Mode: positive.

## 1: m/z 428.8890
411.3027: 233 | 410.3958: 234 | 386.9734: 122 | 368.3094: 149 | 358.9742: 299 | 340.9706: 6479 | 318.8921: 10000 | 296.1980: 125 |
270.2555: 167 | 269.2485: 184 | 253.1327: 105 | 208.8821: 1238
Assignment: Composition C9H16Cl6O4P+; not identified further. This scan alone may not settle the call. tR 85.8 min.

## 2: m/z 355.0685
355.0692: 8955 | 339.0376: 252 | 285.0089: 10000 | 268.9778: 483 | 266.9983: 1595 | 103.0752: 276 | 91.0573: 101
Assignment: Likely siloxane background ion. Estimated probability 0.95. tR 85.8 min.

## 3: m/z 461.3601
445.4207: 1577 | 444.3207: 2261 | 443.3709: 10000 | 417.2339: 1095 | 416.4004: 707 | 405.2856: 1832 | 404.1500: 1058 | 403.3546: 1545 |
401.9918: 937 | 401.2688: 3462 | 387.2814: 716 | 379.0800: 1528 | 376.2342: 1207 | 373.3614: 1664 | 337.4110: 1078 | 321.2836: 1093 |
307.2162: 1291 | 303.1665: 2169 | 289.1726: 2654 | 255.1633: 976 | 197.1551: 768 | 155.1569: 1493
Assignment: Best ion formula, uncertain: C29H49O4+. This scan alone may not settle the call. Much of the strong signal is not assigned to this ion. tR 85.3 min.

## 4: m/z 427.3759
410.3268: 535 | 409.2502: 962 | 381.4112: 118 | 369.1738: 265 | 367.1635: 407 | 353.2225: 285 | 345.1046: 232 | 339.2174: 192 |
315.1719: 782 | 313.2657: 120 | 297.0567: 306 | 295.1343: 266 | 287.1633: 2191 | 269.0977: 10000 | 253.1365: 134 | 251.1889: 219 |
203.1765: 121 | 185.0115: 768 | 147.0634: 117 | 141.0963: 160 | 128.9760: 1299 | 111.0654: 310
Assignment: Composition C26H51O4+; not identified further. This scan alone may not settle the call. Much of the strong signal is not assigned to this ion. tR 85.8 min.

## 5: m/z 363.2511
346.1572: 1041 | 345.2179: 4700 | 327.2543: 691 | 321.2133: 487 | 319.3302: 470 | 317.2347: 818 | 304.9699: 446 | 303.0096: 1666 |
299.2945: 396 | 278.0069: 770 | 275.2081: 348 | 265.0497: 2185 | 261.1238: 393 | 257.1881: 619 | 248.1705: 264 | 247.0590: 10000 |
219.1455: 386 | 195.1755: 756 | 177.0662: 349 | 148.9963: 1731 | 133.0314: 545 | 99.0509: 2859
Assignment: Best ion formula, uncertain: C22H35O4+. This scan alone may not settle the call. Much of the strong signal is not assigned to this ion. tR 85.5 min.

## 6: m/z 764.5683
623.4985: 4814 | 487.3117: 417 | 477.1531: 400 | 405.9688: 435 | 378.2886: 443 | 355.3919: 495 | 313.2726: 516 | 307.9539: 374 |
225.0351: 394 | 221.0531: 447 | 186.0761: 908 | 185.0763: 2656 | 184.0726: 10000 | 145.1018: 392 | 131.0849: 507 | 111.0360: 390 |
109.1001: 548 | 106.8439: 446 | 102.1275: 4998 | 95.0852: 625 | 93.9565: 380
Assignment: Fragments with one fitting formula: 131.0849 C10H11+, 102.1275 C6H16N+, 95.0852 C7H11+. No confident formula. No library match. tR 85.9 min.

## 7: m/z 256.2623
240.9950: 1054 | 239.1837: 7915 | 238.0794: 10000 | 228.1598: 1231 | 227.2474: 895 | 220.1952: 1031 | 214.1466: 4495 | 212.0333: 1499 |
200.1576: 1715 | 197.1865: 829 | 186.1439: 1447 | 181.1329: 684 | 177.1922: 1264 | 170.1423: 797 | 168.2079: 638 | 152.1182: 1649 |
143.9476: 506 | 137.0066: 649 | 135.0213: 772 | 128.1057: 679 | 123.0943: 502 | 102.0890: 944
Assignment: Best ion formula, uncertain: C16H34NO+. Much of the strong signal is not assigned to this ion. tR 85.4 min.

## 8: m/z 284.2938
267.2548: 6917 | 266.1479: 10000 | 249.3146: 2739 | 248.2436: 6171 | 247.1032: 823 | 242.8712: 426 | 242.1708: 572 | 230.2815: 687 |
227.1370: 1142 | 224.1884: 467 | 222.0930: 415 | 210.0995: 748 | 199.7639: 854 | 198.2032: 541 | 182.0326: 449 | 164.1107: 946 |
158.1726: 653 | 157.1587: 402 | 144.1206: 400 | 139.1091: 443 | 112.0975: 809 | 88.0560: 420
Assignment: Best ion formula, uncertain: C18H38NO+. tR 85.4 min.

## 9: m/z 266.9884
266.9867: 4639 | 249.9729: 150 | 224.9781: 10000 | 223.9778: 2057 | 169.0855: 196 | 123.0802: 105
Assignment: Likely inorganic or metal-containing ion. Estimated probability 0.80. tR 85.6 min.

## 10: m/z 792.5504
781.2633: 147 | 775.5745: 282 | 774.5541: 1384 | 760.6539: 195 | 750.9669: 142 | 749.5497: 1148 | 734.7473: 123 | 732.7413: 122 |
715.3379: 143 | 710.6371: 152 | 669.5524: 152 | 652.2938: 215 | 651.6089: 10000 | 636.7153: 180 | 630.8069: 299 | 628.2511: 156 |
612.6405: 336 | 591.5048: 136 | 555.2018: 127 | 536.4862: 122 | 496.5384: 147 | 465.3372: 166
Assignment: Composition C45H79NO8P+; not identified further. This scan alone may not settle the call. Much of the strong signal is not assigned to this ion. tR 85.5 min.

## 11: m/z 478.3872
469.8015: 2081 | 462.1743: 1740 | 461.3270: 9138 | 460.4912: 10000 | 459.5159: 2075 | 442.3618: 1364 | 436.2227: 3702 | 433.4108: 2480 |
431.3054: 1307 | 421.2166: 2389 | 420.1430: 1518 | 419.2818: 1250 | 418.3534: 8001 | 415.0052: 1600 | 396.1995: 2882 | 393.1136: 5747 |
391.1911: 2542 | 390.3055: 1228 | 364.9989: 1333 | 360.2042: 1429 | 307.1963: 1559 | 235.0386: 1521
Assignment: Best ion formula, uncertain: C29H52NO4+. This scan alone may not settle the call. Much of the strong signal is not assigned to this ion. tR 85.6 min.

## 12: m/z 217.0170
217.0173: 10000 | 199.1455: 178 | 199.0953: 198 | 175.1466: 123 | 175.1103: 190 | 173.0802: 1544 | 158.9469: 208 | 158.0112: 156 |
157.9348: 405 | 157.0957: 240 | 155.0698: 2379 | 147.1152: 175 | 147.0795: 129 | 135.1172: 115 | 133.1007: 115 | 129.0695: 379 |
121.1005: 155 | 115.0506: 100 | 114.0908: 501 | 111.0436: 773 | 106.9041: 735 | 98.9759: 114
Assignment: Fragments with one fitting formula: 111.0436 C6H7O2+. No confident formula. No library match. tR 85.7 min.

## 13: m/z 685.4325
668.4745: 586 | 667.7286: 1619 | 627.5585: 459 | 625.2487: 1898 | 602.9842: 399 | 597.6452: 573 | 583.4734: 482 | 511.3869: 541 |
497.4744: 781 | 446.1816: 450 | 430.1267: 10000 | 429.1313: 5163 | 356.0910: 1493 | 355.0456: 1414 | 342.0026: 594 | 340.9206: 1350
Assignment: Composition C42H63NaO4P+; not identified further. Another ion of the same compound would help confirm this. tR 85.9 min.

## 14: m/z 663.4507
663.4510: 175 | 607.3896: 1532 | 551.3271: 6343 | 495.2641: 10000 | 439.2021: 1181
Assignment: Likely Tris(2,4-di-tert-butylphenyl)phosphate, CC(C)(C)c1ccc(OP(=O)(Oc2ccc(C(C)(C)C)cc2C(C)(C)C)Oc2ccc(C(C)(C)C)cc2C(C)(C)C)c(C(C)(C)C)c1 (C42H63O4P, [M+H]+). Class: Organic phosphoric acids and derivatives. Estimated probability 0.80. tR 85.9 min.
Possible structures for C42H63O4P [M+H]+ (probability): 80% Tris(2,4-di-tert-butylphenyl)phosphate, CC(C)(C)c1ccc(OP(=O)(Oc2ccc(C(C)(C)C)cc2C(C)(C)C)Oc2ccc(C(C)(C)C)cc2C(C)(C)C)c(C(C)(C)C)c1; 4% tris(3,5-ditert-butylphenyl) phosphate, CC(C)(C)c1cc(OP(=O)(Oc2cc(C(C)(C)C)cc(C(C)(C)C)c2)Oc2cc(C(C)(C)C)cc(C(C)(C)C)c2)cc(C(C)(C)C)c1; 16% not listed
Fragment ions: m/z 439.2021 C26H32O4P+; m/z 495.2641 C30H40O4P+; m/z 551.3271 C34H48O4P+; m/z 607.3896 C38H56O4P+ (C4H8 lost); m/z 663.4510 precursor

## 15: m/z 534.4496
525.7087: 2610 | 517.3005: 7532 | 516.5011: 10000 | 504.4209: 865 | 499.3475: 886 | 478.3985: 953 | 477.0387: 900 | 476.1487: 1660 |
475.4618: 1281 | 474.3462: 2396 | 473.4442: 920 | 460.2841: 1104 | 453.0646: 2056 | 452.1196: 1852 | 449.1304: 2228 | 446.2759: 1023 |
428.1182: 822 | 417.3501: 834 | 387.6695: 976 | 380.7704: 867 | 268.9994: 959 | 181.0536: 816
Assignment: Best ion formula, uncertain: C33H60NO4+. This scan alone may not settle the call. Much of the strong signal is not assigned to this ion. tR 85.8 min.

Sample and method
Organism or sample type: Mus musculus
Instrument: LTQ Orbitrap Velos
Preparation in this study: MPLEx chloroform/methanol extraction of homogenized cortex, lipid phase analysed by reversed-phase LC-MS/MS (C18 HSS T3 150 mm column), positive mode, LTQ Orbitrap Velos.
Material: brain cortex
Method: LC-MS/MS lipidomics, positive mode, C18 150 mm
Strain: C57BL/6J
Treatment: mock (PBS)
Extract: MPLEx chloroform/methanol, lipid phase
Time: 6 days
Title: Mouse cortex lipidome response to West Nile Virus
